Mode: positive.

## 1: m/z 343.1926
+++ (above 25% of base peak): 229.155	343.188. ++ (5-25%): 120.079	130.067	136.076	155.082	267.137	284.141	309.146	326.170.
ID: Formula: undetermined. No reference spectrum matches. It comes off at 0.9 min.

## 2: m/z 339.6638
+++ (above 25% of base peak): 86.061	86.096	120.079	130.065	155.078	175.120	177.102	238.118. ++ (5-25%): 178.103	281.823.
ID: Low-mass fragments fit 130.065 C9H8N+, 86.096 C5H12N+, 86.061 C4H8NO+. Formula: undetermined. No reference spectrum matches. It comes off at 0.9 min.

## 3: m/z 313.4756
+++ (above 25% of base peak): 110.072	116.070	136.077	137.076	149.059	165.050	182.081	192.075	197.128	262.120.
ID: Formula: undetermined. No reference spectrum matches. It comes off at 0.9 min.

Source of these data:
Species named by the depositors: Homo sapiens
Acquired on: maXis
Sample metadata: medium: reinforced clostridial medium; setting: anaerobic; method: C18 reverse phase, positive ESI, maXis Impact HD; strain: Prevotella nigrescens F0103; extract: SPE, 100% methanol elution; material: culture supernatant
Study: HMP cultures full set
Tags: bacteria, cultures, gut
MassIVE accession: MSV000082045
